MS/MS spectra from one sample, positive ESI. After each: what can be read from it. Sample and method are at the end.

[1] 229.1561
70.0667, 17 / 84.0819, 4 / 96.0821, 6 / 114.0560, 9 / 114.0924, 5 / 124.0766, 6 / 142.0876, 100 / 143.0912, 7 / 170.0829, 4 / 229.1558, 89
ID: [M]+ of C11H21N2O3; best candidate, uncertain: Tmap, CC(C(=O)N1CCCC1C(=O)[O-])[N+](C)(C)C. (p = 0.68). RT 0.3 min.
Chance of each structure: 0.68 Tmap, CC(C(=O)N1CCCC1C(=O)[O-])[N+](C)(C)C as [M]+ | 0.03 C[N+](C)(C)CCC(=O)N1CCCC1C(=O)O as [M]+ (in silico) | 0.29 something else
Peak formulas, by exact mass: 70.0667 C4H8N+ | 84.0819 C5H10N+ | 96.0821 C6H10N+ | 114.0560 C5H8NO2+ | 114.0924 C6H12NO+ | 124.0766 C7H10NO+ | 142.0876 C7H12NO2+ (loss of C4H9NO) | 170.0829 C8H12NO3+ (loss of C3H9N) | 229.1558 C11H21N2O3+ precursor

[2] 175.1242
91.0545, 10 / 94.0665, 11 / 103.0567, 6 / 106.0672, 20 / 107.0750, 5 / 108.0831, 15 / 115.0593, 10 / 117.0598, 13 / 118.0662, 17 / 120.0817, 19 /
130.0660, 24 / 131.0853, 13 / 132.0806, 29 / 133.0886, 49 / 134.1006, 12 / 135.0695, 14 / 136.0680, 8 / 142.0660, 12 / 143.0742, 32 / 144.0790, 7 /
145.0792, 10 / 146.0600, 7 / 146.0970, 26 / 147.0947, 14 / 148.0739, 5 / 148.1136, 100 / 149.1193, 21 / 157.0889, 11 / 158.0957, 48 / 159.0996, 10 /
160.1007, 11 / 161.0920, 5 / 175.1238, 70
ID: C11H15N2+; most likely C11H14N2 as [M+H]+. No structure assigned. RT 0.8 min.

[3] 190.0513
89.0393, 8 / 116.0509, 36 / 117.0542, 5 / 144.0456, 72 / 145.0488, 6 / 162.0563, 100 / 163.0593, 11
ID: [M+H]+ of C10H7NO3, probably Kynurenic acid, O=C(O)c1cc(=O)c2ccccc2[nH]1. Class: Quinolines and derivatives. (p = 0.79). RT 1.4 min.
Chance of each structure for C10H7NO3 [M+H]+: 0.79 Kynurenic acid, O=C(O)c1cc(=O)c2ccccc2[nH]1 | 0.05 8-hydroxy-2-quinolinecarboxylic acid, O=C(O)c1ccc2cccc(O)c2n1 | 0.16 something else
Peak formulas, by exact mass: 89.0393 C7H5+ | 116.0509 C8H6N+ (loss of C2H2O3) | 144.0456 C9H6NO+ (loss of CH2O2) | 162.0563 C9H8NO2+ (loss of CO)

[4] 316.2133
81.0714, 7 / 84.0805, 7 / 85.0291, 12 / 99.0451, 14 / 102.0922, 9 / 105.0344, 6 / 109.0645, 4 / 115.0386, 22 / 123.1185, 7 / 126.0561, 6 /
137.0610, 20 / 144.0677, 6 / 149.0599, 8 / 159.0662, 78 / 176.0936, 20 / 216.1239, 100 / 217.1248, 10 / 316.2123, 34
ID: [M+H]+ of C16H29NO5; best candidate, uncertain: COC(=O)CCC(=O)OCCN1C(C)(C)CC(O)CC1(C)C. (p = 0.63). RT 1.9 min.
Chance of each structure for C16H29NO5 [M+H]+: 0.63 COC(=O)CCC(=O)OCCN1C(C)(C)CC(O)CC1(C)C | 0.06 C=C(CC(=O)OC)OOCCN1C(C)(C)CC(O)CC1(C)C | 0.03 COC(=O)CCC(=O)OCCN1C(C)(C)CCC(O)C1(C)C | 0.28 something else
Peak formulas, by exact mass: 81.0714 C6H9+ | 84.0805 C5H10N+ | 85.0291 C4H5O2+ | 99.0451 C5H7O2+ | 102.0922 C5H12NO+ | 105.0344 C7H5O+ | 123.1185 C9H15+ | 126.0561 C6H8NO2+ | 137.0610 C8H9O2+ | 144.0677 C6H10NO3+ | 149.0599 C9H9O2+ | 159.0662 C7H11O4+ | 176.0936 C7H14NO4+ | 216.1239 C10H18NO4+ | 316.2123 C16H30NO5+ precursor

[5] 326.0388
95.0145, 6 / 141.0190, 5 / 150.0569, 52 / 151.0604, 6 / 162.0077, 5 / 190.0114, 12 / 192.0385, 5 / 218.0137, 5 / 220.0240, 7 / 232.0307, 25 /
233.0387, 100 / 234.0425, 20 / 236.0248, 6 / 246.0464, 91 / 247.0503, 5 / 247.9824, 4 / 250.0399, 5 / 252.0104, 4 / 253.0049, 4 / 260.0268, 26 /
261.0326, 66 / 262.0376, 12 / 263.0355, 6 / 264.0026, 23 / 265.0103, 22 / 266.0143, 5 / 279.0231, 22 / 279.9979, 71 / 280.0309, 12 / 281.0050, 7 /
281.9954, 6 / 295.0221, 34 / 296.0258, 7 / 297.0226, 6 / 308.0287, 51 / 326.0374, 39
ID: [M+H]+ of C11H11N5O3S2, probably Urothion, CSc1c(C(O)CO)sc2nc3nc(N)[nH]c(=O)c3nc12. (p = 0.77). RT 1.6 min.
Chance of each structure for C11H11N5O3S2 [M+H]+: 0.77 Urothion, CSc1c(C(O)CO)sc2nc3nc(N)[nH]c(=O)c3nc12 | 0.23 something else
Peak formulas, by exact mass: 95.0145 C5H3O2+ | 150.0569 C8H8NO2+ | 190.0114 C5H8N3OS2+ | 232.0307 C9H6N5OS+ (loss of C2H6O2S) | 236.0248 C8H6N5O2S+ (loss of C3H6OS) | 246.0464 C10H8N5OS+ (loss of CH4O2S) | 250.0399 C9H8N5O2S+ (loss of C2H4OS) | 260.0268 C10H6N5O2S+ (loss of CH6OS) | 261.0326 C10H7N5O2S+• | 264.0026 C9H6N5OS2+ (piece *c1sc2nc3nc(N)[nH]c(=O)c3nc2c1SC) | 265.0103 C9H7N5OS2+• | 279.9979 C9H6N5O2S2+ (loss of C2H6O) | 295.0221 C10H9N5O2S2+• | 308.0287 C11H10N5O2S2+ (loss of H2O) | 326.0374 C11H12N5O3S2+ precursor

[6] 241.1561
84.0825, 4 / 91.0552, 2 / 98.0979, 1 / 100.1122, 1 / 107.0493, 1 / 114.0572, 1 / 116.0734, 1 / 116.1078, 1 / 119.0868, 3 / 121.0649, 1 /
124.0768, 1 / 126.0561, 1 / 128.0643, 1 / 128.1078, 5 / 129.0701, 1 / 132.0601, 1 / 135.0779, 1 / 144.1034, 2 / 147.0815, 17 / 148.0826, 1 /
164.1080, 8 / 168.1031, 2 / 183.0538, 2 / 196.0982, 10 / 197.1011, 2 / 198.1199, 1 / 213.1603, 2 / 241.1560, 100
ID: Ion formula probably C12H21N2O3+. (p = 0.67). RT 0.4 min.
Peak formulas, by exact mass: 84.0825 C5H10N+ | 91.0552 C7H7+ | 98.0979 C6H12N+ | 100.1122 C6H14N+ | 107.0493 C7H7O+ | 116.1078 C6H14NO+ | 119.0868 C9H11+ | 121.0649 C8H9O+ | 124.0768 C7H10NO+ | 126.0561 C6H8NO2+ | 128.1078 C7H14NO+ | 129.0701 C10H9+ | 135.0779 C4H11N2O3+ | 144.1034 C7H14NO2+ (loss of C5H7NO) | 147.0815 C10H11O+ (loss of C2H10N2O2) | 164.1080 C10H14NO+ (loss of C2H7NO2) | 168.1031 C9H14NO2+ (loss of C3H7NO) | 196.0982 C10H14NO3+ (loss of C2H7N) | 213.1603 C11H21N2O2+ (loss of CO) | 241.1560 C12H21N2O3+ precursor

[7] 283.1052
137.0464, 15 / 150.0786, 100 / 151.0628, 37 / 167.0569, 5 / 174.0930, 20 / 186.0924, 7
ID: C11H15N4O5+; most likely C11H14N4O5 as [M+H]+. No structure assigned. RT 0.5 min.

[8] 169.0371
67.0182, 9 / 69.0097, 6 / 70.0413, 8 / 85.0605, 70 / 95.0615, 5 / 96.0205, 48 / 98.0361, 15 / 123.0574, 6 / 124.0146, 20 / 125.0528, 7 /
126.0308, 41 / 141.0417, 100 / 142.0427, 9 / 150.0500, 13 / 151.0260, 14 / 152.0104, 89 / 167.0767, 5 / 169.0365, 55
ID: [M+H]+ of C5H4N4O3; best candidate, uncertain: Uric acid, O=c1[nH]c(=O)c2[nH]c(O)nc2[nH]1. Class: Imidazopyrimidines. (p = 0.62). RT 0.3 min.
Chance of each structure for C5H4N4O3 [M+H]+: 0.62 Uric acid, O=c1[nH]c(=O)c2[nH]c(O)nc2[nH]1 | 0.09 2,4-dihydro-1H-pyrazolo[4,3-d]pyrimidine-3,5,7-trione, O=c1[nH]c(=O)c2[nH][nH]c(=O)c2[nH]1 | 0.07 7-hydroxy-3,9-dihydropurine-2,8-dione, O=c1ncc2c([nH]1)[nH]c(=O)n2O | 0.06 3-hydroxy-7,9-dihydropurine-2,8-dione, O=c1[nH]c2cnc(=O)n(O)c2[nH]1 | 0.04 (2,4,6-trioxo-1,3-diazinan-5-yl)cyanamide, N#CNC1C(=O)NC(=O)NC1=O | 0.12 something else
Peak formulas, by exact mass: 69.0097 C2HN2O+ | 96.0205 C3H2N3O+ (loss of C2H3NO2) | 98.0361 C3H4N3O+ (loss of C2HNO2) | 124.0146 C4H2N3O2+ (loss of CH3NO) | 126.0308 C4H4N3O2+ (loss of HNCO) | 141.0417 C4H5N4O2+ (loss of CO) | 151.0260 C5H3N4O2+ (loss of H2O) | 169.0365 C5H5N4O3+ precursor

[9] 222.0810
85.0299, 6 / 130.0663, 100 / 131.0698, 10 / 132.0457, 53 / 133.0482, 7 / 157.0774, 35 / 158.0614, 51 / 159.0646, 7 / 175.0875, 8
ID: Ion formula probably C8H16NO4S+. The call may need more than this one scan. RT 0.4 min.

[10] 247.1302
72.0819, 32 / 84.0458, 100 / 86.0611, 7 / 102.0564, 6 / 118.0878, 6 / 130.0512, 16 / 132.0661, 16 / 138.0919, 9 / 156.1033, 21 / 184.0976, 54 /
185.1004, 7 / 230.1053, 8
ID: [M+H]+ of C10H18N2O5; best candidate, uncertain: gamma-glutamylvaline, CC(C)C(NC(=O)CCC(N)C(=O)O)C(=O)O. Class: Carboxylic acids and derivatives. (p = 0.55). RT 0.5 min.
Chance of each structure for C10H18N2O5 [M+H]+: 0.55 gamma-glutamylvaline, CC(C)C(NC(=O)CCC(N)C(=O)O)C(=O)O | 0.04 2-amino-5-[[(1S)-1-carboxybutyl]amino]-5-oxopentanoic acid, CCCC(NC(=O)CCC(N)C(=O)O)C(=O)O | 0.03 H-glu-val-oh, CC(C)C(NC(=O)C(N)CCC(=O)O)C(=O)O | 0.38 something else
Peak formulas, by exact mass: 72.0819 C4H10N+ | 84.0458 C4H6NO+ | 86.0611 C4H8NO+ | 102.0564 C4H8NO2+ | 118.0878 C5H12NO2+ | 130.0512 C5H8NO3+ | 132.0661 C5H10NO3+ | 138.0919 C8H12NO+ | 156.1033 C8H14NO2+ (loss of C2H5NO3) | 184.0976 C9H14NO3+ (loss of CH5NO2) | 230.1053 C10H16NO5+ (loss of NH3)

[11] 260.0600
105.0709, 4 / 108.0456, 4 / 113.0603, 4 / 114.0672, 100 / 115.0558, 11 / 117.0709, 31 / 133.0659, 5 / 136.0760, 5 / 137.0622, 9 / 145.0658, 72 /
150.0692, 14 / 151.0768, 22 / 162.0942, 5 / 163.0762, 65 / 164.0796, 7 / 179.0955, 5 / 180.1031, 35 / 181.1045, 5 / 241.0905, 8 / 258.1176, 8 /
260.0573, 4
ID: C10H14NO5S+; most likely C10H13NO5S as [M+H]+. No structure assigned. (p = 0.93). RT 0.4 min.
Chance of each structure for C10H13NO5S [M+H]+: 0.04 CC1NCCc2cc(O)c(OS(=O)(=O)O)cc21 (in silico) | 0.04 O=S(=O)(O)CC1NCCc2cc(O)c(O)cc21 | 0.04 CC1NCCc2cc(OS(=O)(=O)O)c(O)cc21 (in silico) | 0.88 something else
Peak formulas, by exact mass: 105.0709 C8H9+ | 108.0456 C6H6NO+ | 113.0603 C6H9O2+ | 115.0558 C9H7+ | 117.0709 C9H9+ | 133.0659 C9H9O+ | 136.0760 C8H10NO+ | 150.0692 C9H10O2+• | 151.0768 C9H11O2+ | 163.0762 C10H11O2+ (loss of H3NO3S) | 180.1031 C10H14NO2+ (loss of SO3)

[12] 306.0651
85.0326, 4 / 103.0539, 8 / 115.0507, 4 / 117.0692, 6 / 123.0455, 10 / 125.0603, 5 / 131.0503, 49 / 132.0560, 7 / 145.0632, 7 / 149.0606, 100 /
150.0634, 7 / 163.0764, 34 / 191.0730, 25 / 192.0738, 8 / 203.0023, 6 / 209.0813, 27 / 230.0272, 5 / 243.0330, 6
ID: Ion formula probably C11H16NO7S+. This ion alone may not settle the call. (p = 0.71). RT 1.3 min.
Peak formulas, by exact mass: 123.0455 C7H7O2+ | 125.0603 C7H9O2+ | 131.0503 C9H7O+ | 149.0606 C9H9O2+ | 163.0764 C10H11O2+ | 203.0023 C7H7O5S+ | 209.0813 C11H13O4+ (loss of H3NO3S) | 243.0330 C10H11O5S+ (loss of CH5NO2)

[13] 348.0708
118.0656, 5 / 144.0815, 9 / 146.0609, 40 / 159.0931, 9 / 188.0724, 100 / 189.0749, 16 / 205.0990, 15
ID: C14H15NNaO8+; most likely C14H15NO8 as [M+Na]+. No structure assigned. Class: Organooxygen compounds. A better scan would help confirm this. (p = 0.72). RT 1.0 min.
Peak formulas, by exact mass: 118.0656 C8H8N+ | 144.0815 C10H10N+ | 146.0609 C9H8NO+ | 188.0724 C11H10NO2+

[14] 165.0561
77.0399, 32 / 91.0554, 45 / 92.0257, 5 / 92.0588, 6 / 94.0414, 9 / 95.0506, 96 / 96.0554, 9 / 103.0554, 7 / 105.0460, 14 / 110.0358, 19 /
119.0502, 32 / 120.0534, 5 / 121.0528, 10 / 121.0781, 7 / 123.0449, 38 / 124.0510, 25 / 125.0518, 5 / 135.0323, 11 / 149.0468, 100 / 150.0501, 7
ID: Ion formula probably C9H9O3+. (p = 0.78). RT 0.3 min.
Peak formulas, by exact mass: 77.0399 C6H5+ (loss of C3H4O3) | 91.0554 C7H7+ (loss of C2H2O3) | 95.0506 C6H7O+ (loss of C3H2O2) | 103.0554 C8H7+ (loss of CH2O3) | 119.0502 C8H7O+ (loss of CH2O2) | 123.0449 C7H7O2+ (loss of C2H2O)

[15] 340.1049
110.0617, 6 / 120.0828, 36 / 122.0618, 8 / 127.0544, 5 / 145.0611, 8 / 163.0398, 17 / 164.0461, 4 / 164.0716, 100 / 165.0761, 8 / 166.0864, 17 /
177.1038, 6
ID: Ion formula probably C15H18NO8+. (p = 0.51). RT 1.4 min.
Peak formulas, by exact mass: 110.0617 C6H8NO+ | 120.0828 C8H10N+ | 122.0618 C7H8NO+ | 127.0544 C10H7+ | 163.0398 C9H7O3+ | 164.0716 C9H10NO2+

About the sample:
Species: Homo sapiens
MS platform: maXis
Sample: material: urine; treatment: before probiotic supplement; clinical group: pregnant; method: C18 RP-UHPLC, positive, Bruker maXis Impact
Study: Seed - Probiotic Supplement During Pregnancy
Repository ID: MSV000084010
